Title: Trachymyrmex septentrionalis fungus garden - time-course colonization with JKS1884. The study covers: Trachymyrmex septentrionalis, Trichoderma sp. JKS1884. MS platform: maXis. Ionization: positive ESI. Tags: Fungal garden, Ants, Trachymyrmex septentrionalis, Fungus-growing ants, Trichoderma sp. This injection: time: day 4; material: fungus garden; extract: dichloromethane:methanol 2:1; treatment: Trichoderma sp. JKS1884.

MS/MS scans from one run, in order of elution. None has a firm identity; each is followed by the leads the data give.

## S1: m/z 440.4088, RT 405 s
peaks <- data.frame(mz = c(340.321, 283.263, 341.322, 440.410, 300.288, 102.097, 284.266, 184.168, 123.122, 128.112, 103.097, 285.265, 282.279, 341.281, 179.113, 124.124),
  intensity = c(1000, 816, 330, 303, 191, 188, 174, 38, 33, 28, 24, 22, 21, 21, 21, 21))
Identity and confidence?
Best ion formula, uncertain: C27H54NO3+. A better scan would help confirm this. (p = 0.78).
Annotated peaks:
  m/z 283.263 C18H35O2+
  m/z 340.321 C21H42NO2+
  m/z 440.410 C27H54NO3+ precursor

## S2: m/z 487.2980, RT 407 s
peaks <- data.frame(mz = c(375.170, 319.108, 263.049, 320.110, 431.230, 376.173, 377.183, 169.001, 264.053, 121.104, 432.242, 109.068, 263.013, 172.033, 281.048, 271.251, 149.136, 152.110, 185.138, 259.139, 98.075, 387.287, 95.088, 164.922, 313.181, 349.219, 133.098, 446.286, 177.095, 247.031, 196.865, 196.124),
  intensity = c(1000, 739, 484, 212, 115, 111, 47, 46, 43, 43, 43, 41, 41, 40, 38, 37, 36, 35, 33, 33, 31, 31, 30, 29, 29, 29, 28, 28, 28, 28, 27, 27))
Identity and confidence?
Best ion formula, uncertain: C29H44O4P+. A better scan would help confirm this.

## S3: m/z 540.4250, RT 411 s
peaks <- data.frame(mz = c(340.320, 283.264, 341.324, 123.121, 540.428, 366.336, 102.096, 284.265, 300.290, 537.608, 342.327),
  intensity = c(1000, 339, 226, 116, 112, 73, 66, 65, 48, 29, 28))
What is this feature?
Likely formula C31H57NO6 ([M+H]+, ion C31H58NO6+). (p = 0.81).
Annotated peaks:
  m/z 283.264 C18H35O2+
  m/z 300.290 C18H38NO2+
  m/z 340.320 C21H42NO2+
  m/z 540.428 C31H58NO6+ precursor
Structure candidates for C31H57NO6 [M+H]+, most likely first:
  CCCCCCCCCCCCCCCC(=O)OCCN1C(C)(C)CC(OC(=O)CCC(=O)O)CC1(C)C (in silico) 0.23
  other 0.77

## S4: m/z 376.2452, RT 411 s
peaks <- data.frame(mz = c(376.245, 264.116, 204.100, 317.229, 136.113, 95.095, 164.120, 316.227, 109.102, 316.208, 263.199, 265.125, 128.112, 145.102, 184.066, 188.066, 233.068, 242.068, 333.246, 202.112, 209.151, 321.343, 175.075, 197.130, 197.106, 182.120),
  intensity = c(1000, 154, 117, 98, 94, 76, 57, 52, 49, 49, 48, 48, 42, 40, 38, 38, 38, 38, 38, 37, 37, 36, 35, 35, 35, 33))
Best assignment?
Best ion formula, uncertain: C20H35NNaO4+. A better scan would help confirm this.

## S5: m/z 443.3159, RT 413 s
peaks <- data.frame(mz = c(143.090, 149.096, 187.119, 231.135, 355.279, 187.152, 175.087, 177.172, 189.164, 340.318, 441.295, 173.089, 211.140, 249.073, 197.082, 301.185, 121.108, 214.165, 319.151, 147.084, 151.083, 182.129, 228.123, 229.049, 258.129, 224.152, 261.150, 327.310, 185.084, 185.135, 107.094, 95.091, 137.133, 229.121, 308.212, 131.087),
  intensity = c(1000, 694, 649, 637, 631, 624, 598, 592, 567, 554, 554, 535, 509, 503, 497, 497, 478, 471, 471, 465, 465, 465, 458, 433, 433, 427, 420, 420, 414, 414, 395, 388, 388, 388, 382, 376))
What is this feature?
Best ion formula, uncertain: C28H43O4+. A better scan would help confirm this.

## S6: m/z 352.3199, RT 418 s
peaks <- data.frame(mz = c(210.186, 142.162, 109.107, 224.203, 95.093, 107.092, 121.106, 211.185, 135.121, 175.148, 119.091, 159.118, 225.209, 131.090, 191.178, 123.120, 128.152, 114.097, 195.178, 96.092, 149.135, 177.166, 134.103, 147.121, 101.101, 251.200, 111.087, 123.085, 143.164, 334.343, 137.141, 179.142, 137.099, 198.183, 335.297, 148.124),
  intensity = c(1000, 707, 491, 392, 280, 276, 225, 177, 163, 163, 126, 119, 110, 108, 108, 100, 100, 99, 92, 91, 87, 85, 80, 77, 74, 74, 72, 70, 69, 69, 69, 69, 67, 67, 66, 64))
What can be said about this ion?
Ion formula C22H42NO2+; adduct and structure open. A better scan would help confirm this. Some main peaks are unassigned, so the spectrum may be mixed.

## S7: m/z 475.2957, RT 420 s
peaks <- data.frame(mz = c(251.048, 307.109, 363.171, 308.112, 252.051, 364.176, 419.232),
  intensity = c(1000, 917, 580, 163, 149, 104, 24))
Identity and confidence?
Likely formula C28H43O4P ([M+H]+, ion C28H44O4P+). (p = 0.90).
Annotated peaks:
  m/z 251.048 C12H12O4P+
  m/z 307.109 C16H20O4P+
Structure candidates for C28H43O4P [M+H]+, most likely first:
  bis(2,4-ditert-butylphenyl) hydrogen phosphate, CC(C)(C)c1ccc(OP(=O)(O)Oc2ccc(C(C)(C)C)cc2C(C)(C)C)c(C(C)(C)C)c1 0.30
  bis(2,6-ditert-butylphenyl) hydrogen phosphate, CC(C)(C)c1cccc(C(C)(C)C)c1OP(=O)(O)Oc1c(C(C)(C)C)cccc1C(C)(C)C 0.07
  CC(C)(C)CC(C)(C)c1ccc(OP(=O)(O)Oc2ccc(C(C)(C)CC(C)(C)C)cc2)cc1 0.04
  bis(3,5-ditert-butylphenyl) hydrogen phosphate, CC(C)(C)c1cc(OP(=O)(O)Oc2cc(C(C)(C)C)cc(C(C)(C)C)c2)cc(C(C)(C)C)c1 0.03
  other 0.56

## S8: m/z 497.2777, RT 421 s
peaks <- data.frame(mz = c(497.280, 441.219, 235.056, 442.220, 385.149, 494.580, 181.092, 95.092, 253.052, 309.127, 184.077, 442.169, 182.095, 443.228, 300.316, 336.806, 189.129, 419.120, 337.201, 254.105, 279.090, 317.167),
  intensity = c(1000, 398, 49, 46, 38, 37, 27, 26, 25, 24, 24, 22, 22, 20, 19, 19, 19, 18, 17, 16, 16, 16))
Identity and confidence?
Best ion formula, uncertain: C24H41N4O5S+. A better scan would help confirm this. (p = 0.68).
Annotated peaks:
  m/z 189.129 C13H17O+
  m/z 254.105 C12H16NO5+
  m/z 309.127 C15H21N2O3S+
  m/z 441.219 C20H33N4O5S+ (loss of C4H8)
  m/z 497.280 C24H41N4O5S+ precursor
Structure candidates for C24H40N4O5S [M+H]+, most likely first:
  Cc1c(C)c(S(=O)(=O)NC(N)=NCCCC(N)C(=O)OC(C)(C)C)c(C)c2c1OC(C)(C)CC2 0.24
  Cc1c(C)c(S(=O)(=O)NC(N)=NCCCCNC(=O)OC(C)(C)C)c(C)c2c1OC(C)(C)CC2 0.15
  other 0.61

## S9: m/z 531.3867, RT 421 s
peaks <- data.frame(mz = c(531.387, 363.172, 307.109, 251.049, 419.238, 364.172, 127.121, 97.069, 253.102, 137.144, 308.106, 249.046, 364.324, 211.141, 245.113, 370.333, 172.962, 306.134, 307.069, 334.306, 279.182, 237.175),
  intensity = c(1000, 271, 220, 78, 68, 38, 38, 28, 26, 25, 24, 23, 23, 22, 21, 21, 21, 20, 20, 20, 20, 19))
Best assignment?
Ion formula C27H56NaO8+; adduct and structure open. This ion alone may not settle the call.

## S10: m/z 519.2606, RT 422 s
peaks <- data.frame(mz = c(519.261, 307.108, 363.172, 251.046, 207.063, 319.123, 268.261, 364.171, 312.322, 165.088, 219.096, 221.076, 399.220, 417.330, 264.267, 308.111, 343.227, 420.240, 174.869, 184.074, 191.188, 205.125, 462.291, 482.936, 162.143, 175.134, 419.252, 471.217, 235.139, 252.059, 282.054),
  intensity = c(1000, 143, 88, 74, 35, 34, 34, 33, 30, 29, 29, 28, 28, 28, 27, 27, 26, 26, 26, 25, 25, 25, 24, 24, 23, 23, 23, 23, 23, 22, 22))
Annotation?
Best ion formula, uncertain: C24H40N4NaO5S+. This ion alone may not settle the call. (p = 0.64).
Annotated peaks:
  m/z 165.088 C5H13N2O4+
  m/z 175.134 C9H19O3+
  m/z 184.074 C10H11NNaO+
  m/z 191.188 C8H23N4O+
  m/z 207.063 C9H12NaO4+
  m/z 221.076 C11H13N2OS+
  m/z 235.139 C11H23O3S+
  m/z 264.267 C16H35NNa+
  m/z 519.261 C24H40N4NaO5S+ precursor

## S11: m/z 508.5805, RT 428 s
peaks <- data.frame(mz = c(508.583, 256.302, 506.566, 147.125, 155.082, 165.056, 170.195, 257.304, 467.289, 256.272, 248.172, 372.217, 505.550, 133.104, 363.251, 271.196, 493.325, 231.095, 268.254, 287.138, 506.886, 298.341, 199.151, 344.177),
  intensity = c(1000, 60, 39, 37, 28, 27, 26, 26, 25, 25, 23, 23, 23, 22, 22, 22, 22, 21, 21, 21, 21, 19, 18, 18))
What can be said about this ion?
Best ion formula, uncertain: C35H74N+.

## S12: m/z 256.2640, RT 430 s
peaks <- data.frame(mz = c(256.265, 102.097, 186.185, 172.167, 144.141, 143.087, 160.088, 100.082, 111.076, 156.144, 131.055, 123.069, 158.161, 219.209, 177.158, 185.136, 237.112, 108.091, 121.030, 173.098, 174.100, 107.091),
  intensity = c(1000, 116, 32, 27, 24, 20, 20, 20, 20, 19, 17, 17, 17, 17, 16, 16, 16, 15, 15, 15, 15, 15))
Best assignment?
Best ion formula, uncertain: C16H34NO+. A better scan would help confirm this.

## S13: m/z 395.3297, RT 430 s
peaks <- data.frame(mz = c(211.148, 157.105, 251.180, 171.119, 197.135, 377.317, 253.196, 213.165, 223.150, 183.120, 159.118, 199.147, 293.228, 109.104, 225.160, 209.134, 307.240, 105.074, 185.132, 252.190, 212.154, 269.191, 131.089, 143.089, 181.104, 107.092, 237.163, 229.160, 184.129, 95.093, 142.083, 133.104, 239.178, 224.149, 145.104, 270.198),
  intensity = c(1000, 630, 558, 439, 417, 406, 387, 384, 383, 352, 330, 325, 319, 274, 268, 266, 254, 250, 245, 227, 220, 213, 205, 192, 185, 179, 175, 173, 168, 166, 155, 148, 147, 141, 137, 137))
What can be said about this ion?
Ion formula C28H43O+; adduct and structure open.

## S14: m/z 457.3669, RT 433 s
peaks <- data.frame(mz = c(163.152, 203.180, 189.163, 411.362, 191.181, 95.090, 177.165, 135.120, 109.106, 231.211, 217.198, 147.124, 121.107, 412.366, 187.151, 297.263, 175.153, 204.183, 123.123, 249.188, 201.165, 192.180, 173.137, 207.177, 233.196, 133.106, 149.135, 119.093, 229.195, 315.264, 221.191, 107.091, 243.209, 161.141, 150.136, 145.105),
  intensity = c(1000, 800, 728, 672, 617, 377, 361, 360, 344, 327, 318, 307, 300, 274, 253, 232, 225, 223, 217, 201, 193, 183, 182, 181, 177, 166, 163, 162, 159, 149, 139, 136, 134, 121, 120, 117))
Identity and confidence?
Ion formula C30H49O3+; adduct and structure open. A better scan would help confirm this. Some main peaks are unassigned, so the spectrum may be mixed.

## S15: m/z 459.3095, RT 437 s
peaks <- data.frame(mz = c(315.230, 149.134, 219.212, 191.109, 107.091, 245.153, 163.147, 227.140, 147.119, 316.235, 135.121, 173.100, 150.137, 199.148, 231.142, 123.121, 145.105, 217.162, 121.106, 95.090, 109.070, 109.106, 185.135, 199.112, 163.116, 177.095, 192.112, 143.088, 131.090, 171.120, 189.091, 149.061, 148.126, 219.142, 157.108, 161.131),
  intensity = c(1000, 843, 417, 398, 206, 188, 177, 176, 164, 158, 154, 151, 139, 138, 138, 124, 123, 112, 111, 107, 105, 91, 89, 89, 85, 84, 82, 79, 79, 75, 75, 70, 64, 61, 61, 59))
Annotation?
Ion formula C28H43O5+; adduct and structure open. A better scan would help confirm this.

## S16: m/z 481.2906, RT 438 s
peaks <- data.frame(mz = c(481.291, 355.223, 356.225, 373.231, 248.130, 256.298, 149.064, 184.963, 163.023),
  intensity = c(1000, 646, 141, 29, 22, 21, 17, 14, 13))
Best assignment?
Best ion formula, uncertain: C28H42NaO5+. A better scan would help confirm this.
